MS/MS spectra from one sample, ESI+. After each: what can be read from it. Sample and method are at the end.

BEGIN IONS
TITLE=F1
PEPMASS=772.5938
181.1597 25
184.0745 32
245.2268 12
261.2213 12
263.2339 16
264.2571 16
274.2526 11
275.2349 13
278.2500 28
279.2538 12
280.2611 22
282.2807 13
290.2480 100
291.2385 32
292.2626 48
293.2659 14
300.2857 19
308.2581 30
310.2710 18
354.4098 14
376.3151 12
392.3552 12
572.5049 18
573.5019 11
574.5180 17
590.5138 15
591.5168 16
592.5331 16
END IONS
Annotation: Neutral losses: C6H12O6 to 592.5331. It comes off at 519 s.

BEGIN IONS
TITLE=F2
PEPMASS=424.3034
108.0360 4
112.0390 5 C5H6NO2+
121.0782 3
121.0924 3
124.0401 62 C6H6NO2+
125.0444 11
126.0469 4
133.0889 4
135.0790 3
140.0344 13 C6H6NO3+
148.0799 3
161.9803 3
166.0464 3
179.0744 4
185.0944 3
197.1257 3
209.1286 3
213.1252 3
246.9103 4
263.2263 3
273.2204 4 C19H29O+ (C5H13NO4 lost)
357.2692 3
361.2361 3 C22H33O4+ (C2H9NO lost)
373.1127 3
389.1339 3
424.3045 100 C24H42NO5+ (precursor)
END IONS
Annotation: Ion formula probably C24H42NO5+. A better scan would help confirm this. It comes off at 353 s.

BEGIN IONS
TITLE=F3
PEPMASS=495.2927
121.0862 3 C5H13O3+
137.0950 3 C7H11N3+•
155.0060 2 C3H4N2NaO4+
166.0957 3 C6H13N3NaO+
173.0271 2
184.9963 2
192.1016 3 C11H14NO2+
236.1458 2
245.0856 2
246.2436 2 C14H32NO2+
282.2718 2
299.1952 3 C13H28N2NaO4+ (C13H12N2 lost)
313.2700 10
314.1750 2
326.2687 2
335.1918 2
341.1472 2 C17H22N2NaO4+ (C9H18N2 lost)
349.1762 2
357.2332 2 C25H29N2+ (CH11N2NaO4 lost)
361.2016 2 C20H26N4NaO+ (C6H14O3 lost)
374.8326 2
382.3025 3
424.2183 2
467.2942 3
468.3045 3
493.2717 3
495.2919 100 C26H40N4NaO4+ (precursor)
END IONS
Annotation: Ion formula probably C26H40N4NaO4+. Another ion of the same compound would help confirm this. It comes off at 351 s.

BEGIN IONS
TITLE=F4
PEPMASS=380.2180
101.0751 7
116.0431 6
143.0938 6
165.0181 5 C8H5O4+
169.1327 8
174.0081 7
179.0732 11 C13H9N+•
179.1130 6
187.1447 100 C9H19N2O2+ (C10H11NO3 lost)
203.1448 6
205.0621 7 C10H9N2O3+ (C9H21NO2 lost)
209.0959 6 C15H13O+ (C4H17N3O4 lost)
215.1484 6
216.1418 5
220.0629 14
221.0699 14 C11H11NO4+•
229.0739 7
247.0492 33
264.1630 5
265.0629 9
297.1212 5
306.0495 5
307.0345 6
321.1728 5
335.0890 7
338.9632 6
376.2086 6
377.1948 6
END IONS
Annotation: Ion formula probably C19H30N3O5+. It comes off at 182 s.
Candidates for C19H29N3O5 [M+H]+, with the chance of each: 0.05 Thr-Ile-Phe, CCC(C)C(NC(=O)C(N)C(C)O)C(=O)NC(Cc1ccccc1)C(=O)O | 0.04 Phe-Thr-Leu, CC(C)CC(NC(=O)C(NC(=O)C(N)Cc1ccccc1)C(C)O)C(=O)O | 0.04 Thr-Leu-Phe, CC(C)CC(NC(=O)C(N)C(C)O)C(=O)NC(Cc1ccccc1)C(=O)O | 0.87 not listed

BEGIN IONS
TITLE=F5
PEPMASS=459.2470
95.0881 6
97.1073 7
107.0887 5
120.9654 8
133.0849 3
135.1161 10 C10H15+
145.1066 4
149.1302 4
153.0506 4
154.9439 4
165.0557 3
171.0438 4
172.0945 4
173.0587 4
176.9889 5
178.9852 3
181.0922 4
191.1018 7
194.9992 7
222.1716 4
247.2393 4
261.1697 4
265.2469 4
339.2876 100 C19H40NaO3+ (C2HO4P lost)
340.2991 22
361.2686 5
379.2843 7 C21H40NaO4+ (HPO3 lost)
459.2411 4
END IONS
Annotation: Likely formula C21H41O7P ([M+Na]+, ion C21H41NaO7P+). Likely class: Glycerophospholipids. It comes off at 385 s.

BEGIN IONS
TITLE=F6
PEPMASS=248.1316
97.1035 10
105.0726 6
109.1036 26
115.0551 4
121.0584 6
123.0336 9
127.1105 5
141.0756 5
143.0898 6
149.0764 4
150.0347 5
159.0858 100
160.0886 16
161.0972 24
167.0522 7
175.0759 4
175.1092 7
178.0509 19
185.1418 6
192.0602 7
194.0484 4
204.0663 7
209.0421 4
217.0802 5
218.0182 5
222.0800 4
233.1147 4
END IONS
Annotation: Ion formula probably C11H22NO3S+. A better scan would help confirm this. Some main peaks are unassigned, so the spectrum may be mixed. It comes off at 191 s.

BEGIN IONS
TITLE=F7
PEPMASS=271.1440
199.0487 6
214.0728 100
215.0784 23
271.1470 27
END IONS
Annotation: Ion formula probably C16H19N2O2+. Another ion of the same compound would help confirm this. It comes off at 201 s.

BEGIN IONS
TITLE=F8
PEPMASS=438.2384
119.0425 6
146.1645 7 C7H20N3+
147.0446 91 C9H7O2+
148.0481 7
157.0855 5 C8H13O3+
176.0686 5
201.0562 43
202.0609 8
203.1192 14 C12H15N2O+
204.1023 100 C12H14NO2+
205.1044 19
218.1311 8
221.1228 9
234.1129 5 C13H16NO3+
244.0548 6
256.0557 16
260.1140 5
268.0974 10 C16H14NO3+ (C9H18N2O lost)
275.1764 22 C16H23N2O2+ (C9H9NO2 lost)
291.0632 7
292.2028 33 C16H26N3O2+ (C9H6O2 lost)
293.1993 6
298.1021 10
323.0951 28
324.0937 6
419.2308 5
422.1577 8
423.1559 6
END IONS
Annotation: Tentatively Dicoumaroyl Spermidine, O=C(C=Cc1ccc(O)cc1)NCCCCNCCCNC(=O)C=Cc1ccc(O)cc1 (C25H31N3O4, [M+H]+). It comes off at 186 s.
Candidates for C25H31N3O4 [M+H]+, with the chance of each: 0.50 Dicoumaroyl Spermidine, O=C(C=Cc1ccc(O)cc1)NCCCCNCCCNC(=O)C=Cc1ccc(O)cc1 | 0.18 O=C1CC(c2ccc(O)cc2)NCCCN(C(=O)C=Cc2ccc(O)cc2)CCCCN1 | 0.32 not listed

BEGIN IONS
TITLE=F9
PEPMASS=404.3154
104.0647 5
107.0497 5 C7H7O+
120.0805 100 C8H10N+
121.0865 23
131.0459 7
145.0456 5
150.0914 6 C9H12NO+
157.0985 6
166.0855 50
173.0978 9
189.1220 5
195.1262 5
204.0866 6
231.0759 5
250.1855 7
266.1634 9
315.2378 5
317.2059 6
318.1886 5
332.9439 8
340.3305 5
347.2342 5
357.2225 5
END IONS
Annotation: Likely Phe-C16:0, CCCCCCCCCCCCCCCC(=O)NC(Cc1ccccc1)C(=O)O or a close isomer (C25H41NO3, [M+H]+). Likely class: Carboxylic acids and derivatives. It comes off at 457 s.
Candidates for C25H41NO3 [M+H]+, with the chance of each: 0.77 Phe-C16:0, CCCCCCCCCCCCCCCC(=O)NC(Cc1ccccc1)C(=O)O | 0.23 not listed

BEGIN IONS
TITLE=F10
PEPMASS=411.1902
117.0344 6 C8H5O+
145.0290 42 C9H5O2+
147.0441 47 C9H7O2+ coumaroyl acylium
148.0519 3
149.0569 6 C4H9N2O4+
177.0540 100 C10H9O3+ feruloyl acylium
178.0586 15
218.1178 10 C13H16NO2+ (*CCCCNC(=O)C=Cc1ccc(O)cc1)
235.1414 7
236.1506 4
248.1279 5 C14H18NO3+ (*CCCCNC(=O)C=Cc1ccc(O)c(OC)c1)
265.1543 5 C14H21N2O3+ (C9H6O2 lost)
266.0866 3
END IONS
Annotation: Likely COc1cc(C=CC(=O)NCCCCNC(=O)C=Cc2ccc(O)cc2)ccc1O (C23H26N2O5, [M+H]+). Likely class: Cinnamic acids and derivatives. It comes off at 225 s.
Candidates for C23H26N2O5 [M+H]+, with the chance of each: 0.71 COc1cc(C=CC(=O)NCCCCNC(=O)C=Cc2ccc(O)cc2)ccc1O | 0.04 Coumaroyl feruloylputrescine, COc1cc(C=CC(=O)N(CCCCN)C(=O)C=Cc2ccc(O)cc2)ccc1O | 0.25 not listed

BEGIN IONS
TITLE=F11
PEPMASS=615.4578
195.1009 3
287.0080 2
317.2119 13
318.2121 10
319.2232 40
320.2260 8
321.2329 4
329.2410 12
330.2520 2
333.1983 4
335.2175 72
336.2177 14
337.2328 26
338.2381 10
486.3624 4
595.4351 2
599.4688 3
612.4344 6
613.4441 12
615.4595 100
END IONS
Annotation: Ion formula probably C36H64NaO6+. A better scan would help confirm this. It comes off at 494 s.

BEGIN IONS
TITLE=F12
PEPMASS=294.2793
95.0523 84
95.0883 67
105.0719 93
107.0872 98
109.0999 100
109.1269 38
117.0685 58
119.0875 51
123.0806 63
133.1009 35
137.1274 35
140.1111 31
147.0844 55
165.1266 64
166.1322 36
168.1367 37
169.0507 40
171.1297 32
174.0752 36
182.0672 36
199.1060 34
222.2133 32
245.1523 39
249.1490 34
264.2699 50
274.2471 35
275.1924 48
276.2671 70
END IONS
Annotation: Ion formula probably C19H36NO+. It comes off at 338 s.

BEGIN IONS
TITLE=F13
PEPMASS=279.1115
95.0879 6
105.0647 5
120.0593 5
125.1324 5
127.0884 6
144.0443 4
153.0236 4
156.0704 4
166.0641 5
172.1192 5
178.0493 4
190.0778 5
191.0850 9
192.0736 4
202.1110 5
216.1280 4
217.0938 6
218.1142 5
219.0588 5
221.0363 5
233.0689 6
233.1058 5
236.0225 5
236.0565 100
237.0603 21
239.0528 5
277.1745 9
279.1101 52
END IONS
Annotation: Ranked ion formulas (unconfirmed): C9H19N4O4S+ (score 0.21, explains 47%). It comes off at 179 s.

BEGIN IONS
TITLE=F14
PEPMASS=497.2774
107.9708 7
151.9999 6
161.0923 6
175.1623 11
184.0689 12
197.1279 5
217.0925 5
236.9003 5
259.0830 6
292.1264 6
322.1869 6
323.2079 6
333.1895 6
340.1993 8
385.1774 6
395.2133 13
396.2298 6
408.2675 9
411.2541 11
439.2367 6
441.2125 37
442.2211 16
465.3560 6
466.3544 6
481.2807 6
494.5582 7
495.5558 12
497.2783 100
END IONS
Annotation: Ion formula C28H43NaO4P+; adduct and structure open. Another ion of the same compound would help confirm this. It comes off at 426 s.

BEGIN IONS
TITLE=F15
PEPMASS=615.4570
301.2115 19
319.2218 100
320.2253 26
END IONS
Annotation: Ranked ion formulas (unconfirmed): C33H63N2O8+ (score 0.28, explains 93%). It comes off at 364 s.

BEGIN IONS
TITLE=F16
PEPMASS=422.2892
95.0861 5 C7H11+
112.0409 25
121.1037 6
122.0226 6
135.0783 7
140.0350 96 C6H6NO3+
141.0415 9
143.0899 8
145.1031 5
147.0819 5
203.0835 5
221.1268 5
226.1196 5
227.1581 6
235.1118 5
239.1811 5
245.1568 5
247.2385 5
249.1666 4
266.1568 6
283.1571 4
337.2057 7
339.1872 8
351.1800 18
352.1948 9
369.1941 17
406.3239 6
422.2895 100 C24H40NO5+ (precursor)
END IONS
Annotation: Ion formula probably C24H40NO5+. It comes off at 380 s.

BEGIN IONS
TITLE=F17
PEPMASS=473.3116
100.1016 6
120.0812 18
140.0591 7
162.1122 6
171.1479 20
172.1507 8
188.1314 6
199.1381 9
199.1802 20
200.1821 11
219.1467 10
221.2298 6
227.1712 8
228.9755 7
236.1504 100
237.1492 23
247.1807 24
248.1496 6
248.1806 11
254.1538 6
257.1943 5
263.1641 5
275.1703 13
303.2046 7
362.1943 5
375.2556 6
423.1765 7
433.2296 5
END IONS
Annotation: Likely formula C26H40N4O4 ([M+H]+, ion C26H41N4O4+). It comes off at 351 s.

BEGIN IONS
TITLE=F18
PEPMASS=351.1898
100.1132 4
105.0721 3
114.1275 8 C7H16N+
120.0821 3
130.0660 7 C9H8N+
132.0813 47 C9H10N+
133.0843 5
135.0814 3
192.1015 100 C11H14NO2+ (C7H13NO3 lost)
193.1041 15
END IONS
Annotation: [M+H]+ of C18H26N2O5; a weak lead is CC(C)CC(NC(=O)C(Cc1ccccc1)NCCC(=O)O)C(=O)O or something close to it. Likely class: Carboxylic acids and derivatives. It comes off at 210 s.
Candidates for C18H26N2O5 [M+H]+, with the chance of each: 0.37 CC(C)CC(NC(=O)C(Cc1ccccc1)NCCC(=O)O)C(=O)O | 0.63 not listed

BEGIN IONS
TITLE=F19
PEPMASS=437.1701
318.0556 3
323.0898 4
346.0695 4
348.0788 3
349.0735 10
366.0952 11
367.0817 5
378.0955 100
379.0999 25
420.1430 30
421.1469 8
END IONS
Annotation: Ranked ion formulas (unconfirmed): C16H29N4O8S+ (score 0.26, explains 51%). It comes off at 210 s.

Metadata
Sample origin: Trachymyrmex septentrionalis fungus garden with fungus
Instrument: maXis
Study design: Fungus gardens of the ant Trachymyrmex septentrionalis colonized with the fungal strain JKS1884 were deconstructed into many sub-samples and extracted for metabolomics. The design maps chemistry across fungus garden pieces, with ants, blanks and standards as controls.
Strain: JKS1884
Method: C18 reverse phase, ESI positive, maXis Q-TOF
Extract: dichloromethane-methanol 2:1
Material: fungus garden
Title: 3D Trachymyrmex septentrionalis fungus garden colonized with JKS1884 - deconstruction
